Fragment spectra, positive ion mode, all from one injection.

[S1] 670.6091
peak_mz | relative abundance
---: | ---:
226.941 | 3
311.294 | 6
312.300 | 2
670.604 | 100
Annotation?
A weak lead: Cer 42:2;O2, C42H81NO3, [M+Na]+. Another ion of the same compound would help confirm this. (p = 0.57). It comes off at 689 s.
Peaks: m/z 670.604 C42H81NNaO3+ precursor; m/z 311.294 C20H39O2+

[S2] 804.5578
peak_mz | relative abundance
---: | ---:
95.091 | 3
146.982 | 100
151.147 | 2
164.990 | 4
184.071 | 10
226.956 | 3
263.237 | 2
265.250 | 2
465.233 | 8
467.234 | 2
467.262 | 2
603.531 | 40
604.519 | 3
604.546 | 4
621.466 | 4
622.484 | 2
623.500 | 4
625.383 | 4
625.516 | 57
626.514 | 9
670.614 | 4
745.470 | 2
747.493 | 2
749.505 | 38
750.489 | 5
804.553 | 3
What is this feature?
Tentative composition C44H80NNaO8P+. (p = 0.68). It comes off at 709 s.

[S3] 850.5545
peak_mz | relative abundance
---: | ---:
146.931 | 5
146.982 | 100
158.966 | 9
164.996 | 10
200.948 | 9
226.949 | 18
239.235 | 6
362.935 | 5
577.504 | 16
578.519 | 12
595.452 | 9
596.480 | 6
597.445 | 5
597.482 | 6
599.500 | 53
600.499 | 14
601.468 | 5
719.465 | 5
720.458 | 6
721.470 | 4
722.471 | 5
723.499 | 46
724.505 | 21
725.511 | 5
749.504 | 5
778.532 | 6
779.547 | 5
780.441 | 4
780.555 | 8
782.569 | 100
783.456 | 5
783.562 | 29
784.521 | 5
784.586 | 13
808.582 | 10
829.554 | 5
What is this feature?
Tentative composition C45H82NNaO10P+. Another ion of the same compound would help confirm this. (p = 0.69). It comes off at 740 s.
Peaks: m/z 239.235 C16H31O+

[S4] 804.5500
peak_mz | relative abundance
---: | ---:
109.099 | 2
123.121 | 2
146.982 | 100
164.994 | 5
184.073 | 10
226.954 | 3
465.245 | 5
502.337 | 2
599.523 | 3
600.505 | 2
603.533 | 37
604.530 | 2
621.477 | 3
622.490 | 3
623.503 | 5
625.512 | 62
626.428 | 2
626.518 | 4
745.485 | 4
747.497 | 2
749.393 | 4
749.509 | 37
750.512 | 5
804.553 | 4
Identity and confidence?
Tentative composition C44H80NNaO8P+. (p = 0.68). It comes off at 720 s.

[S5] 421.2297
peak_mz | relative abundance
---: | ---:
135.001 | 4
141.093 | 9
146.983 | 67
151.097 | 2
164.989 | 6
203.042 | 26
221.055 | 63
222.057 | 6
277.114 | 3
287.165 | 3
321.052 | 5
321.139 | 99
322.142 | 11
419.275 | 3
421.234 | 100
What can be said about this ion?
Ion C18H39NaO7P+, likely [M+Na]+ of C18H39O7P; structure open. (p = 0.99). It comes off at 714 s.
Peaks: m/z 421.234 C18H39NaO7P+ precursor; m/z 203.042 C6H13NaO4P+

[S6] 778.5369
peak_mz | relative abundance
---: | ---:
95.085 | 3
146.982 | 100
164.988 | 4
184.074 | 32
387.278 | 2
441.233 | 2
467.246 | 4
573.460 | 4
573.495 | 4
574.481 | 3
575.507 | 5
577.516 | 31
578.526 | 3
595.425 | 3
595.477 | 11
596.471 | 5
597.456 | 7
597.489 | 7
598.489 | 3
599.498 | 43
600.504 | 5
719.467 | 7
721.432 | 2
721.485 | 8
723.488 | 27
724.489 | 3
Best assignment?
Tentative composition C42H78NNaO8P+. Class: Glycerophospholipids. (p = 0.59). It comes off at 617 s.
Peaks: m/z 719.467 C39H69NaO8P+ (C3H9N lost); m/z 575.507 C37H67O4+

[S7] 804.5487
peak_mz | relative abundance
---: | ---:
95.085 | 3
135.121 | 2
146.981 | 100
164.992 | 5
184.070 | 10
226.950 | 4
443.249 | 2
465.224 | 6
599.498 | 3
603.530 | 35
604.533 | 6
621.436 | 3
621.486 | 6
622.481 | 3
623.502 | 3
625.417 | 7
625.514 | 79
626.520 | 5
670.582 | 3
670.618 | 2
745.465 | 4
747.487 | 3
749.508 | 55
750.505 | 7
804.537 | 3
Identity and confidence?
Tentative composition C44H80NNaO8P+. (p = 0.68). It comes off at 711 s.
Peaks: m/z 164.992 C2H7NaO5P+

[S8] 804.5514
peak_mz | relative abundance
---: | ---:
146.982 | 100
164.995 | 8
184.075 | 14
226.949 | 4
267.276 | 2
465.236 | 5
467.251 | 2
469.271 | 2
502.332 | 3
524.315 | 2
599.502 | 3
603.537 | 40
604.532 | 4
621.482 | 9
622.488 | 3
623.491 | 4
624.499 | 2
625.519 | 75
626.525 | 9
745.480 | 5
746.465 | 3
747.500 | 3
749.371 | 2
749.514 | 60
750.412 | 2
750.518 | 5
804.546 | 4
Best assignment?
Tentative composition C44H80NNaO8P+. (p = 0.68). It comes off at 725 s.
Peaks: m/z 804.546 C44H80NNaO8P+ precursor; m/z 745.480 C41H71NaO8P+ (C3H9N lost)

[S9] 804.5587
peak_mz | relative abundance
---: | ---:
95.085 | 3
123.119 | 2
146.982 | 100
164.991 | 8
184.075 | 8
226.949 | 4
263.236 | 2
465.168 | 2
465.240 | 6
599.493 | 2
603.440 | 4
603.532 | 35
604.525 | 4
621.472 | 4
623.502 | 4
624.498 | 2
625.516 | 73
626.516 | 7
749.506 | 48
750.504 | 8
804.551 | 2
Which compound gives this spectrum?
Tentative composition C44H80NNaO8P+. (p = 0.68). It comes off at 646 s.
Peaks: m/z 804.551 C44H80NNaO8P+ precursor; m/z 164.991 C2H7NaO5P+

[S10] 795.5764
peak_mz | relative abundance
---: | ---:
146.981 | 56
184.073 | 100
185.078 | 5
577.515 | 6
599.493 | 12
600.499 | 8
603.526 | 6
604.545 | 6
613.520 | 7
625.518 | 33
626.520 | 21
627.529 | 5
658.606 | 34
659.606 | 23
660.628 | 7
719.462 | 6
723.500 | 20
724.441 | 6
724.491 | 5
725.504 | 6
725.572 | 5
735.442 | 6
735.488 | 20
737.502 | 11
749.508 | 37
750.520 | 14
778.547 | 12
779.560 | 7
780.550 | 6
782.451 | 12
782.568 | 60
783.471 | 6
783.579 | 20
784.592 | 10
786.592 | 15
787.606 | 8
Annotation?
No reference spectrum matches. No formula scored well. Mass differences fit NH3 to 778.547, C2H7N to 750.520. It comes off at 727 s.

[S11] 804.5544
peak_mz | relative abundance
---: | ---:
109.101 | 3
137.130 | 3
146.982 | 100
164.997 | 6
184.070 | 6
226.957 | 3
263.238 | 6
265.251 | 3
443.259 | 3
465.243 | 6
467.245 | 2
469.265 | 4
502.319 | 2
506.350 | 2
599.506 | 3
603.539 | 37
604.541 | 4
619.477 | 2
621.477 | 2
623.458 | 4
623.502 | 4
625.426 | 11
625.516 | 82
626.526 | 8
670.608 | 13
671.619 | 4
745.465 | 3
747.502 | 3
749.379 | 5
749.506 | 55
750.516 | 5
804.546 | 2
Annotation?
Tentative composition C44H80NNaO8P+. (p = 0.68). It comes off at 696 s.
Peaks: m/z 804.546 C44H80NNaO8P+ precursor; m/z 603.539 C39H71O4+; m/z 263.238 C18H31O+

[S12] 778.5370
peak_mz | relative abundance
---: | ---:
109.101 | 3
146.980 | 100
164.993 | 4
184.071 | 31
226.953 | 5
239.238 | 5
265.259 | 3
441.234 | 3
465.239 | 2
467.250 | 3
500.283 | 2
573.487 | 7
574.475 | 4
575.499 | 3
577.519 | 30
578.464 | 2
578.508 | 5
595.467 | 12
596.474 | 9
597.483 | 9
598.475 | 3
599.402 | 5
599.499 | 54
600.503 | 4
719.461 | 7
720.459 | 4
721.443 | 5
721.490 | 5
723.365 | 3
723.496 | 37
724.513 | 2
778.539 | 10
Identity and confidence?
Tentative composition C44H77NO8P+. This spectrum alone may not be enough to confirm it. (p = 0.62). It comes off at 624 s.
Peaks: m/z 778.539 C44H77NO8P+ precursor; m/z 723.496 C41H72O8P+ (C3H5N lost); m/z 719.461 C41H68O8P+ (C3H9N lost); m/z 599.402 C33H60O7P+; m/z 596.474 C35H67NO4P+; m/z 577.519 C37H69O4+; m/z 573.487 C37H65O4+; m/z 239.238 C16H31O+

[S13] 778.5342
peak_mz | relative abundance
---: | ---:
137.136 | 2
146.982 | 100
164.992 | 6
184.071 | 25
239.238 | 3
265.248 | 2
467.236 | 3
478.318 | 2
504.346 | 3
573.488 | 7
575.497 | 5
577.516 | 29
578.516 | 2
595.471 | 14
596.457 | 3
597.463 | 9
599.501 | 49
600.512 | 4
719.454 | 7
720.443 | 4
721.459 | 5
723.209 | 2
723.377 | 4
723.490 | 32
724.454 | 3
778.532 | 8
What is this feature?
Tentative composition C44H77NO8P+. This spectrum alone may not be enough to confirm it. (p = 0.64). It comes off at 601 s.
Peaks: m/z 778.532 C44H77NO8P+ precursor; m/z 723.490 C41H72O8P+ (C3H5N lost); m/z 599.501 C39H67O4+; m/z 573.488 C37H65O4+

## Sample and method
Source given for the study: animalia
MS platform: maXis
Preparation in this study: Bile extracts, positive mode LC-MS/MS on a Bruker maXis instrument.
Method: positive mode LC-MS/MS, maXis
Material: bile
Title: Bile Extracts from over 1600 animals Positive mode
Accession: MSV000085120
